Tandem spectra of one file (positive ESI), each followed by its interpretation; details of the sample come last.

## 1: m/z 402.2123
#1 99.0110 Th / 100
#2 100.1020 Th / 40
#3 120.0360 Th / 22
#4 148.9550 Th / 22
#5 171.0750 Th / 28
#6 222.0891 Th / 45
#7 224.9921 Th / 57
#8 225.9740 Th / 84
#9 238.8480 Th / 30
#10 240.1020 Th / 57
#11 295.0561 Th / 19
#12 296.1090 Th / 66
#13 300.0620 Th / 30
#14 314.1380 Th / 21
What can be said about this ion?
Likely siloxane background ion. This scan alone may not settle the call. Retention 12.3 min.

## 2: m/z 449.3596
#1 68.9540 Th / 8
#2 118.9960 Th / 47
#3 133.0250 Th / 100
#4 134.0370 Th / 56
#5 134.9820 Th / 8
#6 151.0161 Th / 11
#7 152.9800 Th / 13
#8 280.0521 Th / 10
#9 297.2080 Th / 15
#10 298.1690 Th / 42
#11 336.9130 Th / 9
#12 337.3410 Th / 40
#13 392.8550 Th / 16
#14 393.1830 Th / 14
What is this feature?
Tentative composition C26H50NaO4+. Another ion of the same compound would help confirm this. Retention 12.3 min.

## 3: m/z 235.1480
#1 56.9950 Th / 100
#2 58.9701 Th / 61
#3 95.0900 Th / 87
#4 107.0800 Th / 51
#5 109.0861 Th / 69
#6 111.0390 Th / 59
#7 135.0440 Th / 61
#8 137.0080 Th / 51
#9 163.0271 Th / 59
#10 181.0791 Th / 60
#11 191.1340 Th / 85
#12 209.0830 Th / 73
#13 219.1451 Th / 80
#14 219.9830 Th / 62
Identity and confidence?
Tentative composition C18H19+. This scan alone may not settle the call. Much of the strong signal is not assigned to this ion. Retention 12.3 min.

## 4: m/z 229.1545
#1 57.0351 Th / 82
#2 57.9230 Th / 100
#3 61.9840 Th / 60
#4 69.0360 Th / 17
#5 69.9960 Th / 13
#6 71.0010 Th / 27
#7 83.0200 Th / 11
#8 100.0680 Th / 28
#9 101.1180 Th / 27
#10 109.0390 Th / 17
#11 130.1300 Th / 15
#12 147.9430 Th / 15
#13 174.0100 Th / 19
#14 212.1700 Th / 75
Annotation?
Tentative composition C11H21N2O3+. This scan alone may not settle the call. Much of the strong signal is not assigned to this ion. Retention 12.2 min.

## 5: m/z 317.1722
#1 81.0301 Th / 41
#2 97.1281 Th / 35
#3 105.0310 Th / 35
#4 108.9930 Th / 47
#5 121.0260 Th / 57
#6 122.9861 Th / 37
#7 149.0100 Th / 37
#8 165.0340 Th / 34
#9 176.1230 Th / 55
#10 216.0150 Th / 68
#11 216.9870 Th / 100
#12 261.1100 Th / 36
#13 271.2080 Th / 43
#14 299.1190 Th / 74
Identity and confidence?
No confident formula. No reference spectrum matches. Retention 12.3 min.

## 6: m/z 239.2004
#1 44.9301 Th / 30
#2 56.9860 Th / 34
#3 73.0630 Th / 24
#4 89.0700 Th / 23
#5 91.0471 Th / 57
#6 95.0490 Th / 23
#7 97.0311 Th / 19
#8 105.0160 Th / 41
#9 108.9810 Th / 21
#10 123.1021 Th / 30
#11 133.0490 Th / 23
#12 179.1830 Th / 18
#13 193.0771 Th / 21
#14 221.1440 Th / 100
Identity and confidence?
Tentative composition C15H27O2+. Much of the strong signal is not assigned to this ion. Retention 12.3 min.

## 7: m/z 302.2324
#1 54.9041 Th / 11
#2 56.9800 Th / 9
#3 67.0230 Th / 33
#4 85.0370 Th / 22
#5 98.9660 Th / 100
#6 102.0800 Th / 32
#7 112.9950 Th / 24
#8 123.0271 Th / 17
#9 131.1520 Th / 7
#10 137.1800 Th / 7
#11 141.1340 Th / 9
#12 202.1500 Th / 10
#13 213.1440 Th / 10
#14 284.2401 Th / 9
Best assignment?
Composition C16H32NO4+; not identified further. This scan alone may not settle the call. Much of the strong signal is not assigned to this ion. Retention 12.3 min.

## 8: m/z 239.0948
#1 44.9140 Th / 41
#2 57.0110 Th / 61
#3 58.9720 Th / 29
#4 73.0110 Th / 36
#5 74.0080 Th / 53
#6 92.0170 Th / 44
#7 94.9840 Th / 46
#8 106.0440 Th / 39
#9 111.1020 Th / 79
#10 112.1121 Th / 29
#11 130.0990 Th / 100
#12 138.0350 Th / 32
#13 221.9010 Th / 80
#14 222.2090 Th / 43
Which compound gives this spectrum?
No confident formula. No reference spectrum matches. Retention 12.2 min.

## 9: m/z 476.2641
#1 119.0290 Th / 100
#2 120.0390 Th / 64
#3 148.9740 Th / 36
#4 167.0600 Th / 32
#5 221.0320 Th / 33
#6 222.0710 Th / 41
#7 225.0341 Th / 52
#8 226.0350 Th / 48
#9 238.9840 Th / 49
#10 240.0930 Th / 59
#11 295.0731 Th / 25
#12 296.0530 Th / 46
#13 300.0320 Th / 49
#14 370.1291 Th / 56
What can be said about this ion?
Tentative composition C26H38NO7+. Much of the strong signal is not assigned to this ion. Retention 12.3 min.

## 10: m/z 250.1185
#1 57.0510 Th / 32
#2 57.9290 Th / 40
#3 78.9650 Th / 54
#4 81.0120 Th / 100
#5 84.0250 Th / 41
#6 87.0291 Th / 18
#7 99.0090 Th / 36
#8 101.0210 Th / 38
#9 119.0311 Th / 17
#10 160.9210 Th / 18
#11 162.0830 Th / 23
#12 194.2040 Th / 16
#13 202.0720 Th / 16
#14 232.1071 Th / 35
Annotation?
Mass differences fit H2O to 232.1071. No confident formula. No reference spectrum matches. Retention 12.3 min.

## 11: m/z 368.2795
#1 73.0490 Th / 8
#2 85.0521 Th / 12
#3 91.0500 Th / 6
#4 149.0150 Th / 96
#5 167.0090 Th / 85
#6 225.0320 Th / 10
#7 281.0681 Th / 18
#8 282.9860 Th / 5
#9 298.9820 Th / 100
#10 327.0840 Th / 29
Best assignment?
Composition C21H38NO4+; not identified further. This scan alone may not settle the call. Much of the strong signal is not assigned to this ion. Retention 12.3 min.

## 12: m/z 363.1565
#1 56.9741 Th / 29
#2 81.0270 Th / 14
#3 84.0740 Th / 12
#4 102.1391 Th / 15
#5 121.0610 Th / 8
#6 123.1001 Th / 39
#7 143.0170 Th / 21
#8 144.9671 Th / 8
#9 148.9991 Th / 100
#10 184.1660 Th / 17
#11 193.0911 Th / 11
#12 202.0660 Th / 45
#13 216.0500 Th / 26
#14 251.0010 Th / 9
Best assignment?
Tentative composition C21H24NaO4+. Another ion of the same compound would help confirm this. Much of the strong signal is not assigned to this ion. Retention 12.3 min.

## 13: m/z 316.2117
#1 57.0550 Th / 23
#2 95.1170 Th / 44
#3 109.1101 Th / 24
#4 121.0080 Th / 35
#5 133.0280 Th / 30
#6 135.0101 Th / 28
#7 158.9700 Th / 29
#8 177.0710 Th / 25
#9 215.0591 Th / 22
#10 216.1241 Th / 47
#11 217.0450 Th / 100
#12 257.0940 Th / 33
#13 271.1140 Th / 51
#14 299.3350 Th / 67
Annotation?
Composition C16H30NO5+; not identified further. This scan alone may not settle the call. Much of the strong signal is not assigned to this ion. Retention 12.2 min.

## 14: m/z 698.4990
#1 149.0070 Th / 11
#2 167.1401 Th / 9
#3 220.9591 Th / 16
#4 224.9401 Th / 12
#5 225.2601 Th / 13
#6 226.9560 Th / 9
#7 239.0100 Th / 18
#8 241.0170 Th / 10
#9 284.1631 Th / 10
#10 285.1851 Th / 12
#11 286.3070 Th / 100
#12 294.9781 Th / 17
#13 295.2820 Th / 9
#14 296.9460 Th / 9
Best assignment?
Likely siloxane background ion. This scan alone may not settle the call. Retention 12.3 min.

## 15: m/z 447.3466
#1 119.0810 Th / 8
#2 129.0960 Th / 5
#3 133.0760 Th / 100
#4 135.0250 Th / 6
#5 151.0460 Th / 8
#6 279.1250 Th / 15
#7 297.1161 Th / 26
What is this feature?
Tentative composition C28H47O4+. This scan alone may not settle the call. Much of the strong signal is not assigned to this ion. Retention 12.3 min.

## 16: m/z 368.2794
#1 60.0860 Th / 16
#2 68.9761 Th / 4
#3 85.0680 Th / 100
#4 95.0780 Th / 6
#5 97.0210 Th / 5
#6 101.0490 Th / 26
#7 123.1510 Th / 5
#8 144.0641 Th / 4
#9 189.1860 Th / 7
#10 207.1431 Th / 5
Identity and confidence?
Tentative composition C21H38NO4+. Much of the strong signal is not assigned to this ion. Retention 12.3 min.

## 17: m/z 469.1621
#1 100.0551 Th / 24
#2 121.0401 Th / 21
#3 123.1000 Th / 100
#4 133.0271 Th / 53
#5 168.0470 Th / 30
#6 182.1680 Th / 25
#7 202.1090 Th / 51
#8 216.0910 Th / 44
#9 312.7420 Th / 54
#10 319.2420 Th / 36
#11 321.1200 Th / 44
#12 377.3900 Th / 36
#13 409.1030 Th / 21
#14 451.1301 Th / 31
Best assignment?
Tentative composition C24H30KO7+. Another ion of the same compound would help confirm this. Retention 12.3 min.

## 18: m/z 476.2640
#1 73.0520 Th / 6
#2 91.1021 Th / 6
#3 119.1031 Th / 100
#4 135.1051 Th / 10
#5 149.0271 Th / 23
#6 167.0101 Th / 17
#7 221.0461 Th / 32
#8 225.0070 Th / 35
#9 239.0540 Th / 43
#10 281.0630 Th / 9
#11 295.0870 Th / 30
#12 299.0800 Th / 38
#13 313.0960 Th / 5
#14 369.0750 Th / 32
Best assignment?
Likely siloxane background ion. This scan alone may not settle the call. Retention 12.3 min.

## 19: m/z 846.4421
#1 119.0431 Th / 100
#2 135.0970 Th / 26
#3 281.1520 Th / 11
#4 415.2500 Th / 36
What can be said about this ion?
Tentative composition C48H64NO12+. Another ion of the same compound would help confirm this. Much of the strong signal is not assigned to this ion. Retention 12.3 min.

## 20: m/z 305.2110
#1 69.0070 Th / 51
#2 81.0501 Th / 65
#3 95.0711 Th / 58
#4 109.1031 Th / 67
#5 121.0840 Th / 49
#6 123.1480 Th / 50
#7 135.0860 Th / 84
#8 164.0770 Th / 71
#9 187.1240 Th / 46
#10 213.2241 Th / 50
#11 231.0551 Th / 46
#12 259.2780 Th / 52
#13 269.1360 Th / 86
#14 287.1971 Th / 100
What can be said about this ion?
Tentative composition C19H29O3+. Much of the strong signal is not assigned to this ion. Retention 12.3 min.

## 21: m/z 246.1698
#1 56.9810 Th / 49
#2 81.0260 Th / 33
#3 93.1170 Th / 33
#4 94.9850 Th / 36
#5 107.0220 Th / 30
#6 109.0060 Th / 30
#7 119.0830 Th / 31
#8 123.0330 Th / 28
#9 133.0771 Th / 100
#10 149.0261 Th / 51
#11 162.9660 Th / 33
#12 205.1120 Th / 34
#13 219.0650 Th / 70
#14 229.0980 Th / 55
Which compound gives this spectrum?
Tentative composition C12H24NO4+. Much of the strong signal is not assigned to this ion. Retention 12.3 min.

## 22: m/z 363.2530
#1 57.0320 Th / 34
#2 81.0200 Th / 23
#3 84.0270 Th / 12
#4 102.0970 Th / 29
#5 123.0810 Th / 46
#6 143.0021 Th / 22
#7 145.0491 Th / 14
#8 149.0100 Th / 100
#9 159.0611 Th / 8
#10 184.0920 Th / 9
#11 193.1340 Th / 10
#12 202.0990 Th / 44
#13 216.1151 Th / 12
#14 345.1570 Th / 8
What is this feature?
Tentative composition C22H35O4+. Retention 12.2 min.

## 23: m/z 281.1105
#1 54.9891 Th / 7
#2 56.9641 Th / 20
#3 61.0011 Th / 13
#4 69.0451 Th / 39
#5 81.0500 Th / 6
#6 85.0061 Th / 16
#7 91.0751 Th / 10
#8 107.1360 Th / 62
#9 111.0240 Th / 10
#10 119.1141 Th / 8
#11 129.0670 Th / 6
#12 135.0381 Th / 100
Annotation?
No confident formula. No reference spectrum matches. Retention 12.3 min.

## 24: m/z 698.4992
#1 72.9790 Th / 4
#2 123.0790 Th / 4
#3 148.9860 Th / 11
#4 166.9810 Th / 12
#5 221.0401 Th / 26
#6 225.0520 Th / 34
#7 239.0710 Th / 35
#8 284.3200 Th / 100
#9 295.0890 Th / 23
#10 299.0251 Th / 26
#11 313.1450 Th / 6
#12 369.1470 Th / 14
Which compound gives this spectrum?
Likely siloxane background ion. This scan alone may not settle the call. Retention 12.3 min.

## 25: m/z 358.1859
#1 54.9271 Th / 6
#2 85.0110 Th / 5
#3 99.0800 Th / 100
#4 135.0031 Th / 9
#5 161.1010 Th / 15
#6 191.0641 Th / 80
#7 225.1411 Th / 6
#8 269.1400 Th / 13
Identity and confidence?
Likely formula C17H24O7 ([M+NH4]+, ion C17H28NO7+). This scan alone may not settle the call. Retention 12.3 min.
Annotated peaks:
- 269.1400 C17H19NO2+•
- 99.0800 C6H11O+

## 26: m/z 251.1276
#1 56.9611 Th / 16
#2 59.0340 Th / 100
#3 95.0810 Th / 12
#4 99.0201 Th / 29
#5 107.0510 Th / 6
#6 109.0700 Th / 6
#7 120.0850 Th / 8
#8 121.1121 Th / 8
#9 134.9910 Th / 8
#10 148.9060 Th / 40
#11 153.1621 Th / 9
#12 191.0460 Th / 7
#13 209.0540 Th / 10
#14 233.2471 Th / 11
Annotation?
Composition C14H19O4+; not identified further. This scan alone may not settle the call. Much of the strong signal is not assigned to this ion. Retention 12.3 min.

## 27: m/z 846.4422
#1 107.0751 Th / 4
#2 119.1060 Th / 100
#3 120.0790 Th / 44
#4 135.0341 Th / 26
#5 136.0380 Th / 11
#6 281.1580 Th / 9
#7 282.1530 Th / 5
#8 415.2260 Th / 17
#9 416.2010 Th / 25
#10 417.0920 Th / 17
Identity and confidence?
Tentative composition C48H64NO12+. Another ion of the same compound would help confirm this. Retention 12.3 min.
Annotated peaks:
- 416.2010 C30H26NO+
- 415.2260 C28H31O3+
- 282.1530 C11H24NO7+
- 281.1580 C12H25O7+
- 119.1060 C6H15O2+

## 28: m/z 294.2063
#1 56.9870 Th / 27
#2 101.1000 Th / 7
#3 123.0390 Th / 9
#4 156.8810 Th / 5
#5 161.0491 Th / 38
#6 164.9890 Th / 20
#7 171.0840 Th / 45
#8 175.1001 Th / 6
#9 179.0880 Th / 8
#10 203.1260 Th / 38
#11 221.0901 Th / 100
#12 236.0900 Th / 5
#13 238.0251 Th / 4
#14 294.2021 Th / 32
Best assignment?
Tentative composition C17H28NO3+. Much of the strong signal is not assigned to this ion. Retention 12.3 min.

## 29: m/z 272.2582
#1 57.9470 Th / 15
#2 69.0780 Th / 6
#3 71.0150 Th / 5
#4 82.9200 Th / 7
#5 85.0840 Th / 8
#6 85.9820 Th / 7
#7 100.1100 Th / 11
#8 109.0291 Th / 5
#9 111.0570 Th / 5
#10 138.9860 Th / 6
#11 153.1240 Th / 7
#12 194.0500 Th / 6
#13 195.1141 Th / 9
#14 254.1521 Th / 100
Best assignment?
Tentative composition C16H34NO2+. Much of the strong signal is not assigned to this ion. Retention 12.3 min.

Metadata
Source: Homo sapiens
Acquired on: Orbitrap Eclipse
Method: MS/MS in quadrupole linear ion trap
Material: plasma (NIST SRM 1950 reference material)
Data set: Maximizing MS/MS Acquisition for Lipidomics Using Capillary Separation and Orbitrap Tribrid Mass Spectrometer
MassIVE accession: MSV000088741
